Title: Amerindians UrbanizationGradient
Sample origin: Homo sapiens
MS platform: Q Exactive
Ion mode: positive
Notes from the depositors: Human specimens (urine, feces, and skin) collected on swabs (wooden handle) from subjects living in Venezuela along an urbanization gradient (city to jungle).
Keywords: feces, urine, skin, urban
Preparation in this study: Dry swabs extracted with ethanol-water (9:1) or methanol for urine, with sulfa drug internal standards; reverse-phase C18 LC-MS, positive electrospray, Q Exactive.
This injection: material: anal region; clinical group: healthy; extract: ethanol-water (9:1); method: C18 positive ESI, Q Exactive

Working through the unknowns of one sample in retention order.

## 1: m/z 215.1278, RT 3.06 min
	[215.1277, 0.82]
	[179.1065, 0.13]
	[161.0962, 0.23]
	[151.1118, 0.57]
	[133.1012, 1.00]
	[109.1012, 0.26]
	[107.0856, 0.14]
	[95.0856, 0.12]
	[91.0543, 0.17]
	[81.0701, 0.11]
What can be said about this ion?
Tentatively the lipid FA 11:2;O2 (C11H18O4, [M+H]+).
Assigned peaks: 81.0701 = C6H9+ loss of C5H10O4 | 91.0543 = C7H7+ loss of C4H12O4 | 95.0856 = C7H11+ loss of C4H8O4 | 107.0856 = C8H11+ loss of C3H8O4 | 109.1012 = C8H13+ loss of C3H6O4 | 151.1118 = C10H15O+ loss of CH2O2 + H2O | 161.0962 = C11H13O+ loss of 3 H2O | 179.1065 = C11H15O2+ loss of 2 H2O | 215.1277 = C11H19O4+ precursor

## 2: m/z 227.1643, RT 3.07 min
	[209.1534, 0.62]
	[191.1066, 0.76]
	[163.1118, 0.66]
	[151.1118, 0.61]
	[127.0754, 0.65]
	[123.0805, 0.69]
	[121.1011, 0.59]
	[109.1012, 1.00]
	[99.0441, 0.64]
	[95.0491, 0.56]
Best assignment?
Likely formula C13H22O3 ([M+H]+, ion C13H23O3+).
Assigned peaks: 95.0491 = C6H7O+ loss of C7H16O2 | 99.0441 = C5H7O2+ loss of C8H16O | 109.1012 = C8H13+ loss of C5H10O3 | 127.0754 = C7H11O2+ loss of C6H12O | 151.1118 = C10H15O+ loss of C3H8O2 | 163.1118 = C11H15O+ loss of C2H8O2 | 209.1534 = C13H21O2+ loss of H2O
Chance of each structure for C13H22O3 [M+H]+: 6,6-dimethyl-2,5,10-undecanetrione, CC(=O)CCCC(C)(C)C(=O)CCC(C)=O, p=18% | something else, p=82%

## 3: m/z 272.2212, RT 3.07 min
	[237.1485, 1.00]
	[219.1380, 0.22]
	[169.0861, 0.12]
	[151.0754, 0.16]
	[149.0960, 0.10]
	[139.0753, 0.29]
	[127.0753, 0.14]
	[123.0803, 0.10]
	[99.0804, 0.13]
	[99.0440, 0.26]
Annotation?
Likely formula C15H26O3 ([M+NH4]+, ion C15H30NO3+). Much of the strong signal is not assigned to this ion.

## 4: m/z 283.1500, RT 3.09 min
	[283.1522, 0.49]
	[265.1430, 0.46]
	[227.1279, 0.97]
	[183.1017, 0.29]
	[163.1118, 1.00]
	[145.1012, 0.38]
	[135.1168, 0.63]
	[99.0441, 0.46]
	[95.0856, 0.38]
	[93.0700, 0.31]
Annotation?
Best ion formula, uncertain: C13H24NaO5+. Another ion of the same compound would help confirm this.
Assigned peaks: 93.0700 = C7H9+ loss of C6H15NaO5 | 95.0856 = C7H11+ loss of C6H13NaO5 | 99.0441 = C5H7O2+ loss of C8H17NaO3 | 145.1012 = C11H13+ loss of C2H11NaO5 | 163.1118 = C11H15O+ loss of C2H9NaO4 | 183.1017 = C10H15O3+ loss of C3H9NaO2 | 227.1279 = C12H19O4+ loss of CH5NaO | 283.1522 = C13H24NaO5+ precursor

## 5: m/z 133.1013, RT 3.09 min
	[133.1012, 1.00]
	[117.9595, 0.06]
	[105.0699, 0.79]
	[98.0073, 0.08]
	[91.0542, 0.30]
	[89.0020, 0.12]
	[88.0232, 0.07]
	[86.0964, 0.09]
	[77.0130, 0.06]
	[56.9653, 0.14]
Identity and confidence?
Losses from the precursor: C2H4 to 105.0699, C3H6 to 91.0542. Small ions: 105.0699 C8H9+, 91.0542 C7H7+. Commonly read as 91.0542 (benzyl or tropylium), though other structures fit.

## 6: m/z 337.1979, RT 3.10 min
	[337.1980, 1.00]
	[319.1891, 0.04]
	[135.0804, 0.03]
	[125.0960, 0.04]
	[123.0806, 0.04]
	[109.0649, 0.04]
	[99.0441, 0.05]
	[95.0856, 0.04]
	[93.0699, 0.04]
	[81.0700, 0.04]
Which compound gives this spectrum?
Likely formula C17H30O5 ([M+Na]+, ion C17H30NaO5+). Another ion of the same compound would help confirm this.
Assigned peaks: 81.0700 = C6H9+ | 93.0699 = C7H9+ | 95.0856 = C7H11+ | 99.0441 = C5H7O2+ | 109.0649 = C7H9O+ | 135.0804 = C9H11O+ | 319.1891 = C17H28NaO4+ loss of H2O | 337.1980 = C17H30NaO5+ precursor

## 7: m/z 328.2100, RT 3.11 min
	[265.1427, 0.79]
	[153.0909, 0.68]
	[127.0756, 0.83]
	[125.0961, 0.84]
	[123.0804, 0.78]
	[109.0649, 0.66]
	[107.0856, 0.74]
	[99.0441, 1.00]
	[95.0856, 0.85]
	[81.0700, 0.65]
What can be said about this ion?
Ion formula C17H30NO5+; adduct and structure open. A better scan would help confirm this.
Assigned peaks: 81.0700 = C6H9+ | 95.0856 = C7H11+ | 99.0441 = C5H7O2+ | 107.0856 = C8H11+ | 109.0649 = C7H9O+ | 127.0756 = C7H11O2+ | 153.0909 = C9H13O2+ loss of C8H17NO3 | 265.1427 = C15H21O4+ loss of C2H9NO

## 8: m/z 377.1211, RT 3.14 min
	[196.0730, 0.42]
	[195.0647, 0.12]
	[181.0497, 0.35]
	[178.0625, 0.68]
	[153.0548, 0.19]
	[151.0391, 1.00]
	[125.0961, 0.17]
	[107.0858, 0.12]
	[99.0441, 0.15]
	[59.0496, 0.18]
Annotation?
Likely formula C19H20O8 ([M+H]+, ion C19H21O8+).
Assigned peaks: 59.0496 = C3H7O+ | 99.0441 = C5H7O2+ | 107.0858 = C8H11+ | 151.0391 = C8H7O3+ | 153.0548 = C8H9O3+ | 178.0625 = C10H10O3+• | 181.0497 = C9H9O4+ loss of C10H12O4 | 195.0647 = C10H11O4+ loss of C9H10O4 | 196.0730 = C10H12O4+•

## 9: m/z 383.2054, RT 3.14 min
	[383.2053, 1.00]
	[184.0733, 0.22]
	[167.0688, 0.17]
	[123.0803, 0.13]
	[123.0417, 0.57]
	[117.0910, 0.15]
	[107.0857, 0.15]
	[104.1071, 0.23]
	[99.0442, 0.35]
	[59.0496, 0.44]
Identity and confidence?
Small ions: 107.0857 C8H11+, 104.1071 C5H14NO+, 99.0442 C5H7O2+, 59.0496 C3H7O+. Commonly read as 104.1071 (choline), though other structures fit.

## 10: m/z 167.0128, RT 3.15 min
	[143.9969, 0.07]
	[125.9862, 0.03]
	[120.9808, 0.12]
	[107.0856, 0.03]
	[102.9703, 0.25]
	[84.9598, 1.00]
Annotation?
Likely inorganic or metal-containing ion.

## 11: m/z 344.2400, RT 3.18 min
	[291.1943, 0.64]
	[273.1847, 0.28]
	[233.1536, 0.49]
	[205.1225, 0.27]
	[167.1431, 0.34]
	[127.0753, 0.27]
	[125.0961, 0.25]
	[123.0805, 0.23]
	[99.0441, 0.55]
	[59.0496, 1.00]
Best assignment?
Small ions: 59.0496 C3H7O+.

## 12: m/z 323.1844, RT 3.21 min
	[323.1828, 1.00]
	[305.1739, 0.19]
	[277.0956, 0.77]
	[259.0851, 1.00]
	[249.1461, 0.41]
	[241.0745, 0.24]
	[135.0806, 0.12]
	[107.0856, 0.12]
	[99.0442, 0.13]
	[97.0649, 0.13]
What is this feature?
Best ion formula, uncertain: C16H28NaO5+. A better scan would help confirm this.

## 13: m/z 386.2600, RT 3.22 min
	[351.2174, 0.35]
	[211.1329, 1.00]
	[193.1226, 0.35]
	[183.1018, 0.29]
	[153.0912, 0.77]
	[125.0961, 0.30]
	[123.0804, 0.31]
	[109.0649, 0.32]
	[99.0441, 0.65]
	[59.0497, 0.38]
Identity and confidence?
Small ions: 59.0497 C3H7O+.

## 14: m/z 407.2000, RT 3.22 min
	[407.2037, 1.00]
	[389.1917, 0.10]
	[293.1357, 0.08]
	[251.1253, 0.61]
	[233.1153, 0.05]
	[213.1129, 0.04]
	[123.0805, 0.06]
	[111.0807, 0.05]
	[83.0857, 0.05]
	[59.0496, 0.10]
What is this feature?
Ranked ion formulas (unconfirmed): C17H31N2O9+ (score 0.21, explains 92%). Small ions: 111.0807 C7H11O+, 83.0857 C6H11+, 59.0496 C3H7O+.

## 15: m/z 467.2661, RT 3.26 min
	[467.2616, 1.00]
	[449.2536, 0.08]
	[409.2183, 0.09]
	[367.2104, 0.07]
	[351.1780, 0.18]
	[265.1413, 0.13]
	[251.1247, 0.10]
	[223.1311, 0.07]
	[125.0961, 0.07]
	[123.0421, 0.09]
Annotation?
Unknown.

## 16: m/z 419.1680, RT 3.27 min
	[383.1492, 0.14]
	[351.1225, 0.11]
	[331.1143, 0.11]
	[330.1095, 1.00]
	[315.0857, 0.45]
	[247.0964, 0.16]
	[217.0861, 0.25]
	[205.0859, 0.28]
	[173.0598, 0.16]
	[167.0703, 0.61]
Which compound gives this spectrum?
[M+H]+ of C22H26O8; probably syringaresinol, COc1cc(C2OCC3C(c4cc(OC)c(O)c(OC)c4)OCC23)cc(OC)c1O or a near isomer.
Assigned peaks: 167.0703 = C9H11O3+ | 173.0598 = C11H9O2+ | 205.0859 = C12H13O3+ | 217.0861 = C13H13O3+ | 247.0964 = C14H15O4+ loss of C8H12O4 | 315.0857 = C17H15O6+ loss of C5H12O2 | 330.1095 = C18H18O6+• | 351.1225 = C21H19O5+ loss of CH8O3 | 383.1492 = C22H23O6+ loss of 2 H2O
Chance of each structure for C22H26O8 [M+H]+: syringaresinol, COc1cc(C2OCC3C(c4cc(OC)c(O)c(OC)c4)OCC23)cc(OC)c1O, p=33% | something else, p=67%

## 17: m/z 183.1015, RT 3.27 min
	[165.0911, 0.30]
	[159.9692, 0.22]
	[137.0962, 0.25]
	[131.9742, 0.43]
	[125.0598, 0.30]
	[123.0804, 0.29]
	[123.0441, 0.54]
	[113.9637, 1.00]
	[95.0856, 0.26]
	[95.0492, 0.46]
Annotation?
Likely formula C10H14O3 ([M+H]+, ion C10H15O3+).
Assigned peaks: 95.0492 = C6H7O+ loss of C4H8O2 | 95.0856 = C7H11+ loss of C3H4O3 | 123.0441 = C7H7O2+ loss of C3H8O | 125.0598 = C7H9O2+ loss of C3H6O | 137.0962 = C9H13O+ loss of CH2O2 | 165.0911 = C10H13O2+ loss of H2O

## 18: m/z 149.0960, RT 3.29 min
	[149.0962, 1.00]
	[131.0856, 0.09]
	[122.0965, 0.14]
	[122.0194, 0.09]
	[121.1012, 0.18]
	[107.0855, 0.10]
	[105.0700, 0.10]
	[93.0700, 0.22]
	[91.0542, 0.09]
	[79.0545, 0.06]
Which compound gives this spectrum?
Losses from the precursor: H2O to 131.0856, C2H2O to 107.0855. Small ions: 131.0856 C10H11+, 107.0855 C8H11+, 105.0700 C8H9+, 93.0700 C7H9+, 91.0542 C7H7+, 79.0545 C6H7+. Commonly read as 91.0542 (benzyl or tropylium), though other structures fit.

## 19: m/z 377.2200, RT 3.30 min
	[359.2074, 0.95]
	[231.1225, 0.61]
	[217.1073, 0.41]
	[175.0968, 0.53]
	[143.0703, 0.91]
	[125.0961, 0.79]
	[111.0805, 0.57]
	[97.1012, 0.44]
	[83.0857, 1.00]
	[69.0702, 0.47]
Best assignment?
Ranked ion formulas (unconfirmed): C17H34N2O5P+ (score 0.46, explains 96%); C19H29N4O4+ (score 0.10, explains 100%). Small ions: 97.1012 C7H13+, 83.0857 C6H11+, 69.0702 C5H9+.

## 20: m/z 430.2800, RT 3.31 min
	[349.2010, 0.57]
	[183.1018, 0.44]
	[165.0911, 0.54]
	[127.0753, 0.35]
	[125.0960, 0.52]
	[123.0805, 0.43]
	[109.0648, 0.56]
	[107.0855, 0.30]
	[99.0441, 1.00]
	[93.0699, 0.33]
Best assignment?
Likely formula C22H36O7 ([M+NH4]+, ion C22H40NO7+). A better scan would help confirm this.
Assigned peaks: 93.0699 = C7H9+ | 99.0441 = C5H7O2+ | 107.0855 = C8H11+ | 109.0648 = C7H9O+ | 127.0753 = C7H11O2+ | 165.0911 = C10H13O2+ | 183.1018 = C10H15O3+ | 349.2010 = C20H29O5+ loss of C2H11NO2

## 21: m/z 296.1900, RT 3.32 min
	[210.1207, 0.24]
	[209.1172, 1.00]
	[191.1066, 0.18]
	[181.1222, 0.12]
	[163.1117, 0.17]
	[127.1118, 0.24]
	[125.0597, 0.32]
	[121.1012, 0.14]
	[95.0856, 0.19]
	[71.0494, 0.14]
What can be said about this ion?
Small ions: 95.0856 C7H11+, 71.0494 C4H7O+.

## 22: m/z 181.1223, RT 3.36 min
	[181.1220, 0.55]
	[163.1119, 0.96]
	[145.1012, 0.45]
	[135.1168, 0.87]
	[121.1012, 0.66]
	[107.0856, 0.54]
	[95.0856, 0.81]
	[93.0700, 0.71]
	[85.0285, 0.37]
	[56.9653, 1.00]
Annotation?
Ion formula C11H17O2+; adduct and structure open.
Assigned peaks: 85.0285 = C4H5O2+ loss of C7H12 | 93.0700 = C7H9+ loss of C4H8O2 | 95.0856 = C7H11+ loss of C4H6O2 | 107.0856 = C8H11+ loss of C3H6O2 | 145.1012 = C11H13+ loss of 2 H2O | 163.1119 = C11H15O+ loss of H2O | 181.1220 = C11H17O2+ precursor

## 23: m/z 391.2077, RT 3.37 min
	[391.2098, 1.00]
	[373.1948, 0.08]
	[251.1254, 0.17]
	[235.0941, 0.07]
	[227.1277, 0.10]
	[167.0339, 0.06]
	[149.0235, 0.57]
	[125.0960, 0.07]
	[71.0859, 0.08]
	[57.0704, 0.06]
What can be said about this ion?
Likely formula C20H32O6 ([M+Na]+, ion C20H32NaO6+).
Assigned peaks: 57.0704 = C4H9+ | 71.0859 = C5H11+ | 149.0235 = C8H5O3+ | 167.0339 = C8H7O4+ | 227.1277 = C12H19O4+ loss of C8H13NaO2 | 235.0941 = C11H16NaO4+ loss of C9H16O2 | 251.1254 = C12H20NaO4+ loss of C8H12O2 | 391.2098 = C20H32NaO6+ precursor

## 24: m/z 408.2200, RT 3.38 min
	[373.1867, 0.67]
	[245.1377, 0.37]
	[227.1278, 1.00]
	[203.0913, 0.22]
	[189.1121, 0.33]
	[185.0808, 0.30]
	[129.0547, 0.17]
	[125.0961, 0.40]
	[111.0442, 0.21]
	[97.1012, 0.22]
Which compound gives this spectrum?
Best ion formula, uncertain: C18H34NO9+.
Assigned peaks: 97.1012 = C7H13+ | 111.0442 = C6H7O2+ | 129.0547 = C6H9O3+ | 185.0808 = C9H13O4+ | 189.1121 = C9H17O4+ | 203.0913 = C9H15O5+ | 227.1278 = C12H19O4+ loss of C6H15NO5 | 245.1377 = C12H21O5+ loss of C6H13NO4 | 373.1867 = C18H29O8+ loss of H2O + NH3

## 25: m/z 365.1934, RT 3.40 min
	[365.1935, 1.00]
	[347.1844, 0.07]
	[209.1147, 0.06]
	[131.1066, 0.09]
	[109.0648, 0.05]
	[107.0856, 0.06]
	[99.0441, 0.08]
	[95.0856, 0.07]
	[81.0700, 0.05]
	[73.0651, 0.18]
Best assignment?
Best ion formula, uncertain: C20H29O6+. A better scan would help confirm this.
Assigned peaks: 73.0651 = C4H9O+ | 81.0700 = C6H9+ | 95.0856 = C7H11+ | 99.0441 = C5H7O2+ | 107.0856 = C8H11+ | 109.0648 = C7H9O+ | 131.1066 = C7H15O2+ | 347.1844 = C20H27O5+ loss of H2O | 365.1935 = C20H29O6+ precursor

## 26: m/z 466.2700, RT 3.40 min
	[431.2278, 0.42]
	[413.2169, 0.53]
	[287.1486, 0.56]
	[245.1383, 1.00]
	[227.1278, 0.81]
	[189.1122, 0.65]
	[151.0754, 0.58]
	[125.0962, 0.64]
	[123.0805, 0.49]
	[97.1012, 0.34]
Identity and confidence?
Small ions: 97.1012 C7H13+.

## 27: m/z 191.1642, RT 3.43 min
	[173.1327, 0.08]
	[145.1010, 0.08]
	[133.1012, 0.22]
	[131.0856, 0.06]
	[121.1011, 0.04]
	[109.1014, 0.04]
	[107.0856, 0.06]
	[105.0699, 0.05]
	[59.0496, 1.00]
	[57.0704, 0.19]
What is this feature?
Best ion formula, uncertain: C10H23O3+. A better scan would help confirm this.
Assigned peaks: 57.0704 = C4H9+ loss of C6H14O3 | 59.0496 = C3H7O+ loss of C7H16O2 | 107.0856 = C8H11+ loss of C2H12O3 | 109.1014 = C8H13+ loss of C2H10O3
Chance of each structure for C10H22O3 [M+H]+: 1-(1-butoxypropan-2-yloxy)propan-2-ol, CCCCOCC(C)OCC(C)O, p=10% | 4-(3-hydroxypropyl)heptane-1,7-diol, OCCCC(CCCO)CCCO, p=6% | something else, p=84%

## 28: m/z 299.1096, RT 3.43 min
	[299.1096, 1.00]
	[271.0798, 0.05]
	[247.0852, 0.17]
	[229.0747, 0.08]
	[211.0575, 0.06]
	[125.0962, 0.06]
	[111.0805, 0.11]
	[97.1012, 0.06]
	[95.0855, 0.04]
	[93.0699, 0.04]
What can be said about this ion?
Best ion formula, uncertain: C12H20NaO7+.
Assigned peaks: 93.0699 = C7H9+ | 95.0855 = C7H11+ | 97.1012 = C7H13+ | 111.0805 = C7H11O+ loss of C5H9NaO6 | 211.0575 = C8H12NaO5+ loss of C4H8O2 | 271.0798 = C10H16NaO7+ loss of C2H4 | 299.1096 = C12H20NaO7+ precursor

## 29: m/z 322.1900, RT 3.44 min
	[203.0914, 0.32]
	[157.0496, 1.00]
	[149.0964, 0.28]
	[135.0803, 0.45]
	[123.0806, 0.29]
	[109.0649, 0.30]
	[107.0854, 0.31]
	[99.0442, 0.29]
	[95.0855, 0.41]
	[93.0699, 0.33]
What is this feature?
Small ions: 149.0964 C10H13O+, 107.0854 C8H11+, 99.0442 C5H7O2+, 95.0855 C7H11+, 93.0699 C7H9+.

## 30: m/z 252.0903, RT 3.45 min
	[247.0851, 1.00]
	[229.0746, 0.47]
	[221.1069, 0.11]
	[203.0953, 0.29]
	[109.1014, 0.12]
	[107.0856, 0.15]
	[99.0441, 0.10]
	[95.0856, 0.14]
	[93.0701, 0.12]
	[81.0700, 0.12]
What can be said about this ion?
Small ions: 109.1014 C8H13+, 107.0856 C8H11+, 95.0856 C7H11+, 93.0701 C7H9+, 81.0700 C6H9+.
